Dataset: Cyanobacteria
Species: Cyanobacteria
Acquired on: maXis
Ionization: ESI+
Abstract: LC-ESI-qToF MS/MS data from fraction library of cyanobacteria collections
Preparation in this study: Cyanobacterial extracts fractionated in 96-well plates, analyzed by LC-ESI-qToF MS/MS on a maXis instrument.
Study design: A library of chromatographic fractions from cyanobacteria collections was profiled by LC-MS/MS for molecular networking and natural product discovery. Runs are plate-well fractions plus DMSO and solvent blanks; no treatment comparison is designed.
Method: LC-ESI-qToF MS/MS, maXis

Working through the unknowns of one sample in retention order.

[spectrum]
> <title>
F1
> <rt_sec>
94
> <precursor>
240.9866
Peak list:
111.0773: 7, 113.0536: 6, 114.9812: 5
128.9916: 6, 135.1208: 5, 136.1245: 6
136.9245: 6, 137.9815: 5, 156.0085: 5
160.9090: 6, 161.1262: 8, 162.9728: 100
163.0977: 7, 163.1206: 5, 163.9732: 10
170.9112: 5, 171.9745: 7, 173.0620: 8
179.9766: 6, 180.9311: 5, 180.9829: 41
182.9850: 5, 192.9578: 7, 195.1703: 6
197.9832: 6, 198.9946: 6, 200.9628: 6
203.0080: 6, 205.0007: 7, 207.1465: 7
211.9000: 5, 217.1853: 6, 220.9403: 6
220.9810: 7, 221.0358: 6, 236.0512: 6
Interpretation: Reads as inorganic or metal-containing ion. This scan alone may not settle the call. (p = 0.73)

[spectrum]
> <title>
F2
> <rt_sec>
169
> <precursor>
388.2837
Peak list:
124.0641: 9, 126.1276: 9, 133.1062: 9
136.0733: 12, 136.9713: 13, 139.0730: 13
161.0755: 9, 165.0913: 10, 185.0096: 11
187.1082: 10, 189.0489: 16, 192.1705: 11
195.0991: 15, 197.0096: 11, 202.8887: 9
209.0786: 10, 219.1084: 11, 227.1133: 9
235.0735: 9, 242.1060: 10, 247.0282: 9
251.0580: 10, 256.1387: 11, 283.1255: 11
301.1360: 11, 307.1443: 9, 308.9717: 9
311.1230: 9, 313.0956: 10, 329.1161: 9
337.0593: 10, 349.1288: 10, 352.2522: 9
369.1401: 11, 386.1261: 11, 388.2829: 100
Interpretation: Ion formula probably C24H38NO3+. This scan alone may not settle the call. Much of the strong signal is not assigned to this ion.

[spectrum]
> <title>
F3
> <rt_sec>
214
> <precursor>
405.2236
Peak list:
87.1177: 9 = C6H15+, 105.0693: 11, 149.0551: 10
152.0859: 10, 156.0385: 9, 159.0789: 16
169.0988: 9, 175.0744: 9, 185.1426: 9
187.0618: 10 = C8H11O5+, 191.0684: 9, 206.1281: 9
207.0794: 9, 207.1017: 10 = C12H15O3+ loss of C9H19NaO3, 222.1185: 12
237.0401: 9, 245.1145: 10 = C13H18NaO3+ loss of C8H16O3, 261.1091: 15 = C13H18NaO4+ loss of C8H16O2
262.1176: 11, 263.1271: 9, 264.1642: 9
301.1355: 12, 318.1819: 10, 329.0981: 14
331.1853: 17 = C18H28NaO4+ loss of C3H6O2, 357.1644: 14, 359.1833: 47 = C19H28NaO5+ loss of C2H6O
363.1627: 10, 364.1445: 11, 371.2174: 11
385.2060: 9, 387.2118: 10 = C21H32NaO5+ loss of H2O, 389.2356: 10
403.2068: 36, 403.2502: 10, 405.2235: 100 = C21H34NaO6+ precursor
Interpretation: [M+Na]+ of C21H34O6; best candidate, uncertain: Dimoxaprost, CCOCC(C)(C)C(O)C=CC1C(O)CC(=O)C1CC=CCCCC(=O)O. (p = 0.68).
Candidates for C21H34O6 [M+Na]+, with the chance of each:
- Dimoxaprost, CCOCC(C)(C)C(O)C=CC1C(O)CC(=O)C1CC=CCCCC(=O)O 0.68
- something else 0.32

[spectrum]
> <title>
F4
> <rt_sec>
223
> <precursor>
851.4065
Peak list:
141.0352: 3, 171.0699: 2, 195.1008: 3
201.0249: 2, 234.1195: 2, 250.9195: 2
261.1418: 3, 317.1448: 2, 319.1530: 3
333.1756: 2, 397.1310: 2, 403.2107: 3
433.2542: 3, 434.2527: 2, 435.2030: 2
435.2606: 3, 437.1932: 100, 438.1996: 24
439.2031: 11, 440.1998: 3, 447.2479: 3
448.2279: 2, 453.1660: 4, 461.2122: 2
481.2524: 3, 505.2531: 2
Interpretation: Ion formula probably C48H60NaO12+. This scan alone may not settle the call. (p = 0.74).
Candidates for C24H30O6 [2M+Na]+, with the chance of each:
- Eplerenone, COC(=O)C1CC2=CC(=O)CCC2(C)C23OC2CC2(C)C(CCC24CCC(=O)O4)C13 0.30
- something else 0.70

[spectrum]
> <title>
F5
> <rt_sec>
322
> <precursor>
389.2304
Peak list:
138.0652: 9, 185.0914: 9 = C11H14NaO+, 187.0758: 15 = C12H11O2+
189.0875: 13 = C10H14NaO2+, 205.1219: 14, 206.1256: 12
207.0977: 37 = C10H16NaO3+ loss of C11H18O2, 208.1025: 11, 215.1059: 9 = C12H16NaO2+ loss of C9H18O3
227.1013: 10, 229.1172: 12 = C13H18NaO2+ loss of C8H16O3, 231.1350: 9 = C13H20NaO2+ loss of C8H14O3
235.1300: 14, 237.1500: 9 = C14H21O3+ loss of C7H13NaO2, 243.1280: 9
247.1313: 86, 248.1349: 28, 249.1435: 30 = C13H22NaO3+ loss of C8H12O2
260.1378: 30, 261.1416: 13, 262.1521: 42
263.1648: 19, 291.1581: 16, 299.1580: 9 = C17H24NaO3+ loss of C4H10O2
303.1573: 13, 303.1937: 12, 329.1729: 9 = C18H26NaO4+ loss of C3H8O
331.1879: 13, 341.1724: 17, 345.2054: 19
347.1837: 18 = C18H28NaO5+ loss of C3H6, 371.2202: 16 = C21H32NaO4+ loss of H2O, 372.2270: 31
373.2334: 32, 387.2135: 100, 389.2299: 86 = C21H34NaO5+ precursor
Interpretation: Ion formula probably C21H34NaO5+. (p = 0.69).
Candidates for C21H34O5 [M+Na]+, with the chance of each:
- Arbaprostil, CCCCCC(C)(O)C=CC1C(O)CC(=O)C1CC=CCCCC(=O)O 0.30
- something else 0.70

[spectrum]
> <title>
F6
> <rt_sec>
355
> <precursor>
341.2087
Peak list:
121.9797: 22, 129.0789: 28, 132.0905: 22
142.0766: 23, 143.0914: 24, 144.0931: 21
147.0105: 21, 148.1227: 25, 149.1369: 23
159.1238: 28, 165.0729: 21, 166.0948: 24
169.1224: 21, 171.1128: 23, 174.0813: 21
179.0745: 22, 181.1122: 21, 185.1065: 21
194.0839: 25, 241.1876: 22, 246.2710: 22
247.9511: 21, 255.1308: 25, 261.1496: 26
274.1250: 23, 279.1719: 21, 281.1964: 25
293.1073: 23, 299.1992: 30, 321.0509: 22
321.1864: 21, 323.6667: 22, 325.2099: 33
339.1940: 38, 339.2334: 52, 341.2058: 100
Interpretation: Ion formula probably C20H30NaO3+. Another ion of the same compound would help confirm this. Much of the strong signal is not assigned to this ion.

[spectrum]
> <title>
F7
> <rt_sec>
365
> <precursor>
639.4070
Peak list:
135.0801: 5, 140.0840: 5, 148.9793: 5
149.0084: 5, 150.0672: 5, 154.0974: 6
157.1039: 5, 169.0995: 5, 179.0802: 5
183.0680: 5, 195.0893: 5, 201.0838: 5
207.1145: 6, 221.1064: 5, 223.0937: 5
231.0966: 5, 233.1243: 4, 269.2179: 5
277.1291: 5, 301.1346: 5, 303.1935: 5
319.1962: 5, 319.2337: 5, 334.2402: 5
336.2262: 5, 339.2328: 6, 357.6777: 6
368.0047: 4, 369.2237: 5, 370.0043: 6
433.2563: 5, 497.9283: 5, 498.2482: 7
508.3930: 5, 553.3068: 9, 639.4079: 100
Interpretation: Ion formula probably C33H60NaO10+. Another ion of the same compound would help confirm this.

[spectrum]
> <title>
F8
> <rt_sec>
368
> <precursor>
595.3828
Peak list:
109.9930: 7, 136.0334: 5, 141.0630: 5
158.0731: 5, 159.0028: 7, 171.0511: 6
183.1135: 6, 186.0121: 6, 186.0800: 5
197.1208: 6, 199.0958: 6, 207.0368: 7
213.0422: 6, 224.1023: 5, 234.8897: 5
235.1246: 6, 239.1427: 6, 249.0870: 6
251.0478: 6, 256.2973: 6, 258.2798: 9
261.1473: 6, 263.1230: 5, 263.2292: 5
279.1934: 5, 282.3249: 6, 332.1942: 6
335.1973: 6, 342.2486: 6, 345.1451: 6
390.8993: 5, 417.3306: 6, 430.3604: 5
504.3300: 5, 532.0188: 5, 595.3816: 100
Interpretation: Ion formula probably C31H56NaO9+. Another ion of the same compound would help confirm this.

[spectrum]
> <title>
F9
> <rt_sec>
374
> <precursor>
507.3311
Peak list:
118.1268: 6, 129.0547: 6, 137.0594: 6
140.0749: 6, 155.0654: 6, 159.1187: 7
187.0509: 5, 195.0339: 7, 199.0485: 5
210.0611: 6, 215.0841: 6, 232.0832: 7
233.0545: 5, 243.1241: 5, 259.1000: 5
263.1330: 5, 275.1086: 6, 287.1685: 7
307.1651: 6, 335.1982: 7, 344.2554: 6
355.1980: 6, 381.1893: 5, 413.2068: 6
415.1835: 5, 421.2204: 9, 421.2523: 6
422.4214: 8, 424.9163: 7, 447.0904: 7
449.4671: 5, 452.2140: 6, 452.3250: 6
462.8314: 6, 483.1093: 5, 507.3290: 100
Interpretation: Ion formula probably C29H47O7+. This scan alone may not settle the call.

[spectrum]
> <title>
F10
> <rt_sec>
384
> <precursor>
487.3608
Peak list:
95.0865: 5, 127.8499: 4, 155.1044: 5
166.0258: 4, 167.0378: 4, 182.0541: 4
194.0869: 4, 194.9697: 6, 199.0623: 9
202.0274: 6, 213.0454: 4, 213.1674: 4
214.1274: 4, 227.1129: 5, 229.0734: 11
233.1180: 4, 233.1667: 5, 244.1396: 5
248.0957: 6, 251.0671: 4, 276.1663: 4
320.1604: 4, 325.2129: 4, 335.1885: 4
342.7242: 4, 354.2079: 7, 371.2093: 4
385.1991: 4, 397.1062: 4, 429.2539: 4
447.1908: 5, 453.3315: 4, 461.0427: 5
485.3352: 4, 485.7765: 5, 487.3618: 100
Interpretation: Ion formula probably C25H52NaO7+. Another ion of the same compound would help confirm this.

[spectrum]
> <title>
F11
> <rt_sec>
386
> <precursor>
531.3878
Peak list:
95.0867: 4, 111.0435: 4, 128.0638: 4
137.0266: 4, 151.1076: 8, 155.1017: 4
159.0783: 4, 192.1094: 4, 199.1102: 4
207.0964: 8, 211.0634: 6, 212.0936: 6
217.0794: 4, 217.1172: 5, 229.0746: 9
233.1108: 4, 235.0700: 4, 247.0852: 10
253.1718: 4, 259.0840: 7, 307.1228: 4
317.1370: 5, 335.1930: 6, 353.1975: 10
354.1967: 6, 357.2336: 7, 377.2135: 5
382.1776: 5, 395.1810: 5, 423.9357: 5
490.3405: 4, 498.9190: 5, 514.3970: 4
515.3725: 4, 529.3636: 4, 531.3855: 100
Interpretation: Ion formula probably C27H56NaO8+. Another ion of the same compound would help confirm this.

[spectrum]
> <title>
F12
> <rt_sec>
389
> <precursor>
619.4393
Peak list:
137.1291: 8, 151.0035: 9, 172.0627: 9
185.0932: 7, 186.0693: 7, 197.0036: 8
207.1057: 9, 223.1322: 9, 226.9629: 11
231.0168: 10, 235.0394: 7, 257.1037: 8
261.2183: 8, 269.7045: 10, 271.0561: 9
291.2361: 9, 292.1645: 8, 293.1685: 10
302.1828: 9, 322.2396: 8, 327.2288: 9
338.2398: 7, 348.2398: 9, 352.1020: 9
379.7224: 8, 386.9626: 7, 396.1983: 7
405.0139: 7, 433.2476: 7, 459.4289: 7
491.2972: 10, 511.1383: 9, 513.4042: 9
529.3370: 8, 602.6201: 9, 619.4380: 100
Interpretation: Ion formula C31H64NaO10+; adduct and structure open. Another ion of the same compound would help confirm this.

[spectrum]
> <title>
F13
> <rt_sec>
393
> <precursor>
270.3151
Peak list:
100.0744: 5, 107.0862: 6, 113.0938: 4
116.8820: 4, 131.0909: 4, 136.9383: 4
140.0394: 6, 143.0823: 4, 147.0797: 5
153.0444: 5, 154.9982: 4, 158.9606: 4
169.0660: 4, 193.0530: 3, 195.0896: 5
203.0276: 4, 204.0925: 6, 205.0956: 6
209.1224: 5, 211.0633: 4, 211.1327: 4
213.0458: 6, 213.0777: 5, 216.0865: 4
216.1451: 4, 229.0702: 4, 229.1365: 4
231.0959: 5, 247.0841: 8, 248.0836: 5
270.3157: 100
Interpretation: Ion formula probably C18H40N+.

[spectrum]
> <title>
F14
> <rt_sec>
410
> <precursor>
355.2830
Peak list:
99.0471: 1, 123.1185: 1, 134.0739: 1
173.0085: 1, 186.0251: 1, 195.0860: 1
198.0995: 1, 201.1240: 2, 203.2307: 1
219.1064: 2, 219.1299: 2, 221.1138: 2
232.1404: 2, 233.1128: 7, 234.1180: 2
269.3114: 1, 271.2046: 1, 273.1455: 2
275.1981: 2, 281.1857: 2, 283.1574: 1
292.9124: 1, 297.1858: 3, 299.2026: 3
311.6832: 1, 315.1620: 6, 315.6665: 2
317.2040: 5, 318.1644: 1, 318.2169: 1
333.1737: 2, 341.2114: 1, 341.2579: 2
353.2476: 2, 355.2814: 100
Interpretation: Ion formula probably C19H40NaO4+. Another ion of the same compound would help confirm this.

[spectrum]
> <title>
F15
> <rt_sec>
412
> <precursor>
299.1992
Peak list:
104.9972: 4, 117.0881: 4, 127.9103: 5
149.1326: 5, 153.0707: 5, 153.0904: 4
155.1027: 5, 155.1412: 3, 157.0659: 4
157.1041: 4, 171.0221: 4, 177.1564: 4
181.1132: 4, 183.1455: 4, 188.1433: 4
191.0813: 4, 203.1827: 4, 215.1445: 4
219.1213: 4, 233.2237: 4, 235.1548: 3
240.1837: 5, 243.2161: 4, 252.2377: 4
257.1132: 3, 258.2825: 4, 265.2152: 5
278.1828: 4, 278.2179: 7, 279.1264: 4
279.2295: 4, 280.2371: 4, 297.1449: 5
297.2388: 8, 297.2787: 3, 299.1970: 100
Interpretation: Ion formula probably C18H28NaO2+. Another ion of the same compound would help confirm this.

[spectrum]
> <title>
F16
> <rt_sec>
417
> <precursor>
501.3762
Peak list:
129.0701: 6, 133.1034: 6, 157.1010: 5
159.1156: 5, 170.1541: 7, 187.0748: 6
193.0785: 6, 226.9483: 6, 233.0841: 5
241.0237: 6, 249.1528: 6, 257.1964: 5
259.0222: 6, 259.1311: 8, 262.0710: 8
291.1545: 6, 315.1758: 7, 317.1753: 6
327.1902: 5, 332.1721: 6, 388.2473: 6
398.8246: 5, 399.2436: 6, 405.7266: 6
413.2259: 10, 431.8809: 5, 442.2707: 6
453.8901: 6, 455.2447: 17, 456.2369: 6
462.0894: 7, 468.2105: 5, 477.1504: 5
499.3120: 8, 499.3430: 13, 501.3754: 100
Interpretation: Ion formula C26H54NaO7+; adduct and structure open. Another ion of the same compound would help confirm this.
